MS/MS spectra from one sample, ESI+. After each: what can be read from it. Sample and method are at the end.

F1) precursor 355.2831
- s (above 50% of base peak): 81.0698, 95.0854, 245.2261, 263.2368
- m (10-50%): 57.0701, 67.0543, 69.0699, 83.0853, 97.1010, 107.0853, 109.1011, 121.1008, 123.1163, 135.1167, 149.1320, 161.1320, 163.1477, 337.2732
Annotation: C21H39O4+; most likely C21H38O4 as [M+H]+. No structure assigned. Retention 0.2 min.
Peaks:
m/z 57.0701 C4H9+
m/z 67.0543 C5H7+
m/z 69.0699 C5H9+
m/z 81.0698 C6H9+
m/z 83.0853 C6H11+
m/z 95.0854 C7H11+
m/z 97.1010 C7H13+
m/z 107.0853 C8H11+
m/z 109.1011 C8H13+
m/z 123.1163 C9H15+
m/z 135.1167 C10H15+
m/z 149.1320 C11H17+
m/z 161.1320 C12H17+
m/z 163.1477 C12H19+
m/z 245.2261 C18H29+
m/z 263.2368 C18H31O+ loss of C3H8O3
m/z 337.2732 C21H37O3+ loss of H2O

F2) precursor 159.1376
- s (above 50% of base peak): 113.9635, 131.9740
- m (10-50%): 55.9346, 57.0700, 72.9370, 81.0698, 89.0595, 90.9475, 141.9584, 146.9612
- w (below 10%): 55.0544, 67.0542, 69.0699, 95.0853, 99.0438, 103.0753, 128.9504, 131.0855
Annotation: C9H19O2+; most likely C9H18O2 as [M+H]+. No structure assigned. Much of the strong signal is not assigned to this ion. Retention 0.2 min.

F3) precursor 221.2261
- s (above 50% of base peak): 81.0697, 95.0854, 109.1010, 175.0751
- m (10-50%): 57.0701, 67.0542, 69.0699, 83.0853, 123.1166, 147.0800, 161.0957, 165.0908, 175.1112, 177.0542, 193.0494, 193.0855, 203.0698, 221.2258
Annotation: Composition C16H29+; not identified further. Retention 0.2 min.

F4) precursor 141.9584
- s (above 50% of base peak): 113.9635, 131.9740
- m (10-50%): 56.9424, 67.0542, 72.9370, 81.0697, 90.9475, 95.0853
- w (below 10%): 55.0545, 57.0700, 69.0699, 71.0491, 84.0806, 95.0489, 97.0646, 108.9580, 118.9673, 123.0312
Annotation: Reads as inorganic or metal-containing ion. Retention 0.2 min.

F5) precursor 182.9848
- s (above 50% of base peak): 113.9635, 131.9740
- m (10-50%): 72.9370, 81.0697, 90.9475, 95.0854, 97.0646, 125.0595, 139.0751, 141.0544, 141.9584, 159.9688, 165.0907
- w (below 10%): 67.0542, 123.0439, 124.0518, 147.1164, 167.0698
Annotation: Probably not a sample metabolite as such: iron adduct ion, FeC5H7N2O2+. This scan alone may not settle the call. Retention 0.2 min.

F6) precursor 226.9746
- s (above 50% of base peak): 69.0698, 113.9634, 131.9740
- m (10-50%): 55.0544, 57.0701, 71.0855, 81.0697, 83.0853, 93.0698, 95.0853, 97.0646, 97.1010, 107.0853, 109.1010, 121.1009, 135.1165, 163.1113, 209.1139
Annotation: Probably not a sample metabolite as such: iron adduct ion, FeC6H7N2O4+. Retention 0.2 min.

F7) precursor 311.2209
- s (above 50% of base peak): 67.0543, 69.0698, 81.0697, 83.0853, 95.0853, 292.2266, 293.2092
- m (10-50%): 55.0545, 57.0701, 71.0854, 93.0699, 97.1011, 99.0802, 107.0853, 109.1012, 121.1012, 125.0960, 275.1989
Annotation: Composition C18H31O4+; not identified further. Retention 0.2 min.
Peaks:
m/z 55.0545 C4H7+
m/z 57.0701 C4H9+
m/z 67.0543 C5H7+
m/z 69.0698 C5H9+
m/z 71.0854 C5H11+
m/z 81.0697 C6H9+
m/z 83.0853 C6H11+
m/z 93.0699 C7H9+
m/z 95.0853 C7H11+
m/z 97.1011 C7H13+
m/z 99.0802 C6H11O+
m/z 107.0853 C8H11+
m/z 109.1012 C8H13+
m/z 125.0960 C8H13O+
m/z 275.1989 C18H27O2+ loss of 2 H2O

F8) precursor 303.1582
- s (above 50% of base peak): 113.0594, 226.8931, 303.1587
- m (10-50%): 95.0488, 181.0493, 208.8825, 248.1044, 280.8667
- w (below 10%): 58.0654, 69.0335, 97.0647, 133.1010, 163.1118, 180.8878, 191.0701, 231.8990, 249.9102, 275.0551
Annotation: Composition C18H23O4+; not identified further. This scan alone may not settle the call. Retention 0.2 min.

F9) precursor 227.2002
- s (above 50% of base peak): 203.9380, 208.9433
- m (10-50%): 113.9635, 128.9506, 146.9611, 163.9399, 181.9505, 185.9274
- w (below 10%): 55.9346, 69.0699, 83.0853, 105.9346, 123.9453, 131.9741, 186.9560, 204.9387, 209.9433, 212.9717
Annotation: Composition C14H27O2+; not identified further. This scan alone may not settle the call. Much of the strong signal is not assigned to this ion. Retention 0.2 min.

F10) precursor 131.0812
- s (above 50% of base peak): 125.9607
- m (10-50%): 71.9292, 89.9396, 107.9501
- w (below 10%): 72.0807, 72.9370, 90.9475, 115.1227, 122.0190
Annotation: Ion formula probably C5H11N2O2+. This scan alone may not settle the call. Much of the strong signal is not assigned to this ion. Retention 0.2 min.

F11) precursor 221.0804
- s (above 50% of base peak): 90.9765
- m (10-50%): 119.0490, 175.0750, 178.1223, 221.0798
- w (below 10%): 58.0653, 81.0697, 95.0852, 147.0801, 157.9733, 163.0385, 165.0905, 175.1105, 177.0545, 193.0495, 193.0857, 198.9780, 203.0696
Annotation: Composition C12H13O4+; not identified further. Much of the strong signal is not assigned to this ion. Retention 0.2 min.

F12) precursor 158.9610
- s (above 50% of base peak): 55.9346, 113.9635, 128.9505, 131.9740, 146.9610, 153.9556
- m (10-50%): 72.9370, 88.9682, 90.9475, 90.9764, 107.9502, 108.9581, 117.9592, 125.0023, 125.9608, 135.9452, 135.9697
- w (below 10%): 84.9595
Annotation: Reads as inorganic or metal-containing ion. Retention 0.2 min.

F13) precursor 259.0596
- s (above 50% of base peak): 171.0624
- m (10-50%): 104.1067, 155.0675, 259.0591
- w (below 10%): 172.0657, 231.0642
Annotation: Composition C14H11O5+; not identified further. This scan alone may not settle the call. Much of the strong signal is not assigned to this ion. Retention 0.2 min.

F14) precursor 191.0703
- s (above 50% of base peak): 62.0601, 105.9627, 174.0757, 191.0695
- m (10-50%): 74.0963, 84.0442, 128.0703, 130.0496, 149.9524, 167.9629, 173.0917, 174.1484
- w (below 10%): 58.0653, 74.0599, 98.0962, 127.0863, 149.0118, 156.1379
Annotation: Ion formula probably C11H11O3+. This scan alone may not settle the call. Much of the strong signal is not assigned to this ion. Retention 0.3 min.

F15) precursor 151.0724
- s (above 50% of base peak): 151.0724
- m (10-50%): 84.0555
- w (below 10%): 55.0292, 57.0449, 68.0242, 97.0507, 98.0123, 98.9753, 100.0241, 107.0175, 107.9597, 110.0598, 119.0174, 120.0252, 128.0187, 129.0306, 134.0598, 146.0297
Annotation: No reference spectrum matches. No formula scored well. Low-mass fragments fit 110.0598 C6H8NO+, 97.0507 C3H5N4+, 84.0555 C3H6N3+, 68.0242 C2H2N3+, 57.0449 C2H5N2+. Retention 0.3 min.

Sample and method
Source: Alternaria
Instrument: Q Exactive
Study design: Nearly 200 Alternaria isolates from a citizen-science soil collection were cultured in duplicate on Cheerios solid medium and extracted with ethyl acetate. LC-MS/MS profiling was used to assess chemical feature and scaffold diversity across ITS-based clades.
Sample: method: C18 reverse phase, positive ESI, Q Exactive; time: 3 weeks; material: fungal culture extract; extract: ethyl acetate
Dataset: Chemical and Genetic Fungal Diversity
Tags: LCMS, ALTERNARIA
